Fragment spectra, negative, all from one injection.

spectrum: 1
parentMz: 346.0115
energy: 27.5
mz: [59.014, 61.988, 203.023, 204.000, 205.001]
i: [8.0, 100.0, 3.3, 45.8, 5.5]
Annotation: Small ions: 59.014 C2H3O2-.

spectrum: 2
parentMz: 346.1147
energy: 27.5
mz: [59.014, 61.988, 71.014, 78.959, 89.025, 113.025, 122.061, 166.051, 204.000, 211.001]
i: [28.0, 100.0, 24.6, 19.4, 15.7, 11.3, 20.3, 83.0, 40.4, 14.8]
ion: ["C2H3O2-", null, "C3H3O2-", null, "C3H5O3-", "C5H5O3-", "C7H8NO-", "C8H8NO3-", null, null]
Annotation: Best ion formula, uncertain: C14H20NO9-. Estimated probability 0.59.

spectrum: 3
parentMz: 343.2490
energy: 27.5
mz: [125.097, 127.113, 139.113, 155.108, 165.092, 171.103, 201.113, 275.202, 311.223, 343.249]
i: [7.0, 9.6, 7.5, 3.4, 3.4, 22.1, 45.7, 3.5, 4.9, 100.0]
ion: ["C8H13O-", "C8H15O-", "C9H15O-", "C9H15O2-", "C10H13O2-", "C9H15O3-", "C10H17O4-", "C18H27O2- (CH8O3 lost)", "C18H31O4- (CH4O lost)", "C19H35O5- (precursor)"]
Annotation: C19H35O5-; most likely C19H36O5 as [M-H]-. No structure assigned. Likely class: Fatty Acyls. Estimated probability 1.00.
Structure candidates for C19H36O5 [M-H]-, most likely first: CCCCCC=CC(OC)C(O)C(O)CCCCCCCC(=O)O (in silico) 0.06; not listed 0.94

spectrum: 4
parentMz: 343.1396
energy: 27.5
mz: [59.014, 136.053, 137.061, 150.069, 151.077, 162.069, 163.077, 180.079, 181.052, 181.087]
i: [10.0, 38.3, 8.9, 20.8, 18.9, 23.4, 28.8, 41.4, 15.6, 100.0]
ion: ["C2H3O2-", "C8H8O2-•", "C8H9O2-", "C9H10O2-•", "C9H11O2-", "C10H10O2-•", "C10H11O2-", "C10H12O3-•", "C9H9O4-", "C10H13O3-"]
Annotation: Tentatively Cc1cc(OC2OC(CO)C(O)C(O)C2O)c(C(C)CO)cc1O or a related isomer (C16H24O8, [M-H]-). Estimated probability 0.50.
Structure candidates for C16H24O8 [M-H]-, most likely first: Cc1cc(OC2OC(CO)C(O)C(O)C2O)c(C(C)CO)cc1O 0.26; not listed 0.74

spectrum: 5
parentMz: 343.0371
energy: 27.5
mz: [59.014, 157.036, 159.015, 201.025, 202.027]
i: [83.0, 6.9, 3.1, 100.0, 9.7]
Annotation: Ranked ion formulas (unconfirmed): C14H10F3N2O3S-, score 0.39. Small ions: 59.014 C2H3O2-.

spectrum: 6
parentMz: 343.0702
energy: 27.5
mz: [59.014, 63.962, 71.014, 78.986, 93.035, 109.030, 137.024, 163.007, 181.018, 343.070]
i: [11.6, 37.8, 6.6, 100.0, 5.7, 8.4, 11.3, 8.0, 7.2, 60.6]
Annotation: Ranked ion formulas (unconfirmed): C11H19O10S-, score 0.87. The first would be C11H20O10S as [M-H]-. Assuming C11H19O10S-: fragments: 181.018 C5H9O5S-, 163.007 C5H7O4S-, 137.024 C7H5O3-, 109.030 C6H5O2-, 93.035 C6H5O-, 78.986 CH3O2S-, 71.014 C3H3O2-, 59.014 C2H3O2-.

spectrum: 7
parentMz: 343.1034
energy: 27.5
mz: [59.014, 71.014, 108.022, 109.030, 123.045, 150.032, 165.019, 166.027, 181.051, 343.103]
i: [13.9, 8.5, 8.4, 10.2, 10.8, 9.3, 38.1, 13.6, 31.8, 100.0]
ion: ["C2H3O2-", "C3H3O2-", "C6H4O2-•", "C6H5O2-", "C7H7O2-", "C8H6O3-•", "C8H5O4-", "C8H6O4-•", "C9H9O4-", "C15H19O9- (precursor)"]
Annotation: Tentatively COc1cc(C(=O)COC2OC(CO)C(O)C(O)C2O)ccc1O or a related isomer (C15H20O9, [M-H]-). Likely class: Organooxygen compounds. Estimated probability 0.52.
Structure candidates for C15H20O9 [M-H]-, most likely first: COc1cc(C(=O)COC2OC(CO)C(O)C(O)C2O)ccc1O 0.41; not listed 0.59

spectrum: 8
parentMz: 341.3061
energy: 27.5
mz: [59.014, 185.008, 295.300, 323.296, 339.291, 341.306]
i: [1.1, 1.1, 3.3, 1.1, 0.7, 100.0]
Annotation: Composition C21H41O3-; not identified further.

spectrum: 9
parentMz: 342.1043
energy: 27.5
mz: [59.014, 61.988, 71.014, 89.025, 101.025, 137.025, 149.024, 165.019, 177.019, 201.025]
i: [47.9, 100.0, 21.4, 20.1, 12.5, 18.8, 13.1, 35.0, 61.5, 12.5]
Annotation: Small ions: 101.025 C4H5O3-, 89.025 C3H5O3-, 71.014 C3H3O2-, 59.014 C2H3O2-. Often a marker: 89.025 (lactate); isomers are possible.

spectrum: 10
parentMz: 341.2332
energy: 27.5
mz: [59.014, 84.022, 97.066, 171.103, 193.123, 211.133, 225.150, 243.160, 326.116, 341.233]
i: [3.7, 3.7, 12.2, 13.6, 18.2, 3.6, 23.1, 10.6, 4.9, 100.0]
ion: ["C2H3O2-", null, "C6H9O-", "C9H15O3-", "C12H17O2-", null, "C13H21O3-", "C13H23O4- (C6H10O lost)", null, "C19H33O5- (precursor)"]
Annotation: Tentatively the lipid FA 18:2;O3 methyl ester (C19H34O5, [M-H]-). Estimated probability 0.57.

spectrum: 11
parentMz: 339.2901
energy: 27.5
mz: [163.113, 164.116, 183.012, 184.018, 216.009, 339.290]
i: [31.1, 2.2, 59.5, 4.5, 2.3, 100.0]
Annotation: Best ion formula, uncertain: C21H39O3-.

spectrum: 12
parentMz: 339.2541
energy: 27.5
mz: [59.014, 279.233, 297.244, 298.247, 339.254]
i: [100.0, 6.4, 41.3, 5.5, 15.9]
ion: ["C2H3O2-", "C18H31O2- (C2H4O2 lost)", "C18H33O3- (C2H2O lost)", null, "C20H35O4- (precursor)"]
Annotation: Tentatively 8-acetyloxyoctadec-9-enoic acid, CCCCCCCCC=CC(CCCCCCC(=O)O)OC(C)=O or a related isomer (C20H36O4, [M-H]-). Likely class: Fatty Acyls. Estimated probability 0.52.
Structure candidates for C20H36O4 [M-H]-, most likely first: 8-acetyloxyoctadec-9-enoic acid, CCCCCCCCC=CC(CCCCCCC(=O)O)OC(C)=O 0.18; 12-acetyloxyoctadec-9-enoic acid, CCCCCCC(CC=CCCCCCCCC(=O)O)OC(C)=O 0.14; 10-acetyloxyoctadec-8-enoic acid, CCCCCCCCC(C=CCCCCCCC(=O)O)OC(C)=O 0.09; 9-acetyloxyoctadec-12-enoic acid, CCCCCC=CCCC(CCCCCCCC(=O)O)OC(C)=O 0.06; 2-acetyloxyoctadec-9-enoic acid, CCCCCCCCC=CCCCCCCC(OC(C)=O)C(=O)O 0.06; not listed 0.47

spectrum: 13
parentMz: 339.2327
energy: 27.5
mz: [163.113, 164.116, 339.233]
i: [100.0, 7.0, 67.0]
ion: ["C11H15O-", null, "C23H31O2- (precursor)"]
Annotation: [M-H]- of C23H32O2; best candidate, uncertain: 2,2`-Methylenebis(6-tert-butyl-p-cresol), Cc1cc(Cc2cc(C)cc(C(C)(C)C)c2O)c(O)c(C(C)(C)C)c1. Likely class: Benzene and substituted derivatives. Estimated probability 0.60.
Structure candidates for C23H32O2 [M-H]-, most likely first: 2,2`-Methylenebis(6-tert-butyl-p-cresol), Cc1cc(Cc2cc(C)cc(C(C)(C)C)c2O)c(O)c(C(C)(C)C)c1 0.60; not listed 0.40

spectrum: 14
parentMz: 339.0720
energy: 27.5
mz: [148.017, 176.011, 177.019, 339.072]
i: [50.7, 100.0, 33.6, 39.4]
ion: [null, null, "C9H5O4-", "C15H15O9- (precursor)"]
Annotation: Likely Esculin, O=c1ccc2cc(OC3OC(CO)C(O)C(O)C3O)c(O)cc2o1 or a close isomer (C15H16O9, [M-H]-). Likely class: Coumarins and derivatives. Estimated probability 0.86.
Structure candidates for C15H16O9 [M-H]-, most likely first: O=c1oc2cc(O)ccc2cc1OC1OC(CO)C(O)C(O)C1O 0.30; Esculin, O=c1ccc2cc(OC3OC(CO)C(O)C(O)C3O)c(O)cc2o1 0.09; O=c1ccc2c(OC3OC(CO)C(O)C(O)C3O)ccc(O)c2o1 0.09; O=c1ccc2c(O)ccc(OC3OC(CO)C(O)C(O)C3O)c2o1 0.08; O=c1oc2cc(OC3OC(CO)C(O)C(O)C3O)ccc2cc1O 0.08; not listed 0.36

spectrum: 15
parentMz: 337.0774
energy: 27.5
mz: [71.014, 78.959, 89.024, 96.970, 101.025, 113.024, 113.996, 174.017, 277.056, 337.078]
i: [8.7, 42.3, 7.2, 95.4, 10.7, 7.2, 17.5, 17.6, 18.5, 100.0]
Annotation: Composition C12H17O11-; not identified further.

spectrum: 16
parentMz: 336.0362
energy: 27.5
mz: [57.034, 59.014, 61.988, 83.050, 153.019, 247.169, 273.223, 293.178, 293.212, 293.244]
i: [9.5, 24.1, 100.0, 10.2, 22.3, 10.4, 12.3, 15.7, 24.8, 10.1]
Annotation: Ranked ion formulas (unconfirmed): C14H10NO9-, score 0.84. Assuming C14H10NO9-: assigned ions: 153.019 C7H5O4-, 59.014 C2H3O2-.

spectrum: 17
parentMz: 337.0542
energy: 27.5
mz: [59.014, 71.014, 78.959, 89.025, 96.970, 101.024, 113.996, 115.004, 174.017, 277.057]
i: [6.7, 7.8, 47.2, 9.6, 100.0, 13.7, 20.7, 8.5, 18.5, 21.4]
ion: ["C2H3O2-", "C3H3O2-", "O3P-", "C3H5O3-", "H2O4P-", "C4H5O3-", "C4H2O4-•", "C4H3O4-", "C6H6O6-•", null]
Annotation: Best ion formula, uncertain: C8H18O12P-. Estimated probability 0.51.

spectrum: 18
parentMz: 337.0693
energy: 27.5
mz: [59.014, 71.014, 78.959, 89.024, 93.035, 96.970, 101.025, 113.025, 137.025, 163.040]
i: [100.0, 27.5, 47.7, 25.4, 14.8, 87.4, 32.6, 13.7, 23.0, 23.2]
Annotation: Ranked ion formulas (unconfirmed): C12H18O9P-, score 0.72. The first would be C12H19O9P as [M-H]-. Assuming C12H18O9P-: fragment formulas: 163.040 C9H7O3-, 137.025 C7H5O3-, 113.025 C5H5O3-, 101.025 C4H5O3-, 96.970 H2O4P-, 93.035 C6H5O-, 89.024 C3H5O3-, 78.959 O3P-, 71.014 C3H3O2-, 59.014 C2H3O2-.

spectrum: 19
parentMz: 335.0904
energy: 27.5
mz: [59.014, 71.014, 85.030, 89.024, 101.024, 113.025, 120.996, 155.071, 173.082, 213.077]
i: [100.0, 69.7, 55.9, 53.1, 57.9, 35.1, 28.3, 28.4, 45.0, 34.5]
ion: ["C2H3O2-", "C3H3O2-", "C4H5O2-", "C3H5O3-", "C4H5O3-", "C5H5O3-", null, "C8H11O3-", "C8H13O4-", "C10H13O5-"]
Annotation: Best ion formula, uncertain: C14H20ClO7-. Estimated probability 0.80.
Structure candidates for C14H20O7 [M+Cl]-, most likely first: Salidroside, OCC1OC(OCCc2ccc(O)cc2)C(O)C(O)C1O 0.30; not listed 0.70

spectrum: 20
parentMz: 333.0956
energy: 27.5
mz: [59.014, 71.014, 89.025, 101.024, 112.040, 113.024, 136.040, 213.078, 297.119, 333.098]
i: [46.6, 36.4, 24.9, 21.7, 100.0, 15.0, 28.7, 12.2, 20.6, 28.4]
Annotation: Losses from the precursor: HCl to 297.119. Small ions: 136.040 C7H6NO2-, 113.024 C5H5O3-, 112.040 C5H6NO2-, 101.024 C4H5O3-, 89.025 C3H5O3-, 71.014 C3H3O2-, 59.014 C2H3O2-. Often a marker: 113.024 (hexuronic acid or hexose fragment), 89.025 (lactate); isomers are possible.

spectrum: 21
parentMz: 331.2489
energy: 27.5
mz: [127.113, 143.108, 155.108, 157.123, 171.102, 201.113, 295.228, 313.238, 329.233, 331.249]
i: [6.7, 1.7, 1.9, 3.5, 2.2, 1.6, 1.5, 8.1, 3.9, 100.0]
ion: ["C8H15O-", "C8H15O2-", "C9H15O2-", "C9H17O2-", "C9H15O3-", "C10H17O4-", "C18H31O3- (2 H2O lost)", "C18H33O4- (H2O lost)", null, "C18H35O5- (precursor)"]
Annotation: C18H35O5-; most likely C18H36O5 as [M-H]-. No structure assigned. Likely class: Fatty Acyls. Estimated probability 1.00.
Structure candidates for C18H36O5 [M-H]-, most likely first: Isophloionolic acid, O=C(O)CCCCCCCC(O)C(O)CCCCCCCCO 0.30; 9,10,11-trihydroxyoctadecanoic acid, CCCCCCCC(O)C(O)C(O)CCCCCCCC(=O)O 0.19; 9,10,13-trihydroxystearic acid, CCCCCC(O)CCC(O)C(O)CCCCCCCC(=O)O 0.03; not listed 0.48

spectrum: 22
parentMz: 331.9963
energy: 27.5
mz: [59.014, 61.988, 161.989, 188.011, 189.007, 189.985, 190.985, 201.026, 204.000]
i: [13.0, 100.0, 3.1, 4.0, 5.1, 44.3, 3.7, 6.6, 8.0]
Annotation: Ranked ion formulas (unconfirmed): C6H11N3O9PS-, score 0.21. Small ions: 59.014 C2H3O2-.

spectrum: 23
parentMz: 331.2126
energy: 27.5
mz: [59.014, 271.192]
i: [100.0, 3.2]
ion: ["C2H3O2-", null]
Annotation: C17H31O6-; most likely C17H32O6 as [M-H]-. No structure assigned. Estimated probability 0.87.

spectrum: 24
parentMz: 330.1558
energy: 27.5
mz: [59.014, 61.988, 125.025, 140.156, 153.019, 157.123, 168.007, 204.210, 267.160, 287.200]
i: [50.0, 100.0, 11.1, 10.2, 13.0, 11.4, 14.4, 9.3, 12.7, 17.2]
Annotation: Ranked ion formulas (unconfirmed): C15H24NO7-, score 0.71. Assuming C15H24NO7-: fragments: 157.123 C9H17O2-, 153.019 C7H5O4-, 125.025 C6H5O3-, 59.014 C2H3O2-.

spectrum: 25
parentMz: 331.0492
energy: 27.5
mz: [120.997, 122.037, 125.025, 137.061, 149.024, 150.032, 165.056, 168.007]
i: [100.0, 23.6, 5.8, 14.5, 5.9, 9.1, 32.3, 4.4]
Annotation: Ranked ion formulas (unconfirmed): C13H15O8S-, score 0.51. The first would be C13H16O8S as [M-H]-. Assuming C13H15O8S-: peaks explained: 165.056 C9H9O3-, 149.024 C8H5O3-, 137.061 C8H9O2-, 125.025 C6H5O3-, 120.997 C3H5O3S-.

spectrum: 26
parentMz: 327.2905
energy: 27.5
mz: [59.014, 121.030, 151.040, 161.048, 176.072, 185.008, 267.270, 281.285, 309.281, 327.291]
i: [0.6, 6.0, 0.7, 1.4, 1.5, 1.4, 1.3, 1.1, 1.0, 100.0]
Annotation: Composition C20H39O3-; not identified further.

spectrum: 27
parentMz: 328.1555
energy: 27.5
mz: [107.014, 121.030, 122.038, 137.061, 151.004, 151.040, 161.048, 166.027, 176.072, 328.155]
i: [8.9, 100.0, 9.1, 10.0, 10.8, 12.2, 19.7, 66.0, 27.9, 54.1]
ion: [null, "C7H5O2- from *c1ccc(OC)c(O)c1", null, "C8H9O2- from *Cc1ccc(OC)c(O)c1", null, "C8H7O3-", "C9H7NO2-•", "C8H6O4-•", "C10H10NO2-", "C19H22NO4- (precursor)"]
Annotation: Likely Reticuline, COc1ccc(CC2c3cc(O)c(OC)cc3CCN2C)cc1O (C19H23NO4, [M-H]-). Estimated probability 0.78.
Structure candidates for C19H23NO4 [M-H]-, most likely first: Reticuline, COc1ccc(CC2c3cc(O)c(OC)cc3CCN2C)cc1O 0.78; Nor Laudanine, COc1ccc(CC2NCCc3cc(OC)c(OC)cc32)cc1O 0.11; not listed 0.11

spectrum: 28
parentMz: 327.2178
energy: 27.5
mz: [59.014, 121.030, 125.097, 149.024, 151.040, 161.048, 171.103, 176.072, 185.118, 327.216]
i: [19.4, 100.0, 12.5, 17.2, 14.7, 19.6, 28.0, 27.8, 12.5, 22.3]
ion: ["C2H3O2-", "C7H5O2-", "C8H13O-", "C8H5O3-", "C8H7O3-", null, "C9H15O3-", null, "C10H17O3-", "C18H31O5- (precursor)"]
Annotation: Best ion formula, uncertain: C18H31O5-. Estimated probability 0.75.

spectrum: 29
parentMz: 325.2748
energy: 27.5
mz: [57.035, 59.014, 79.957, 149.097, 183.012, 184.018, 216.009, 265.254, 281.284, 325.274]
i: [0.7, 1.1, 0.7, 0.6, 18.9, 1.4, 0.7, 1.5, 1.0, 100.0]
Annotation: C20H37O3-; most likely C20H38O3 as [M-H]-. No structure assigned.

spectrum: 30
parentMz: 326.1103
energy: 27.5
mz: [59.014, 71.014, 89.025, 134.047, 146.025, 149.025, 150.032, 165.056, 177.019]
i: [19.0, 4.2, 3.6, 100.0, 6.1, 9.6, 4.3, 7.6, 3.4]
ion: ["C2H3O2-", "C3H3O2-", null, "C5H4N5-", null, "C8H5O3-", null, "C9H9O3-", null]
Annotation: [M+CH3COO]- of C10H13N5O4; best candidate, uncertain: Adenosine, Nc1ncnc2c1ncn2C1OC(CO)C(O)C1O. Likely class: Purine nucleosides. Estimated probability 0.68.
Structure candidates for C10H13N5O4 [M+CH3COO]-, most likely first: Adenosine, Nc1ncnc2c1ncn2C1OC(CO)C(O)C1O 0.68; not listed 0.32

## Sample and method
Study organism: Laurus nobilis
MS platform: Q Exactive
Project: Reference metabolome of Laurus nobilis, several tissues, redundant spectra removed
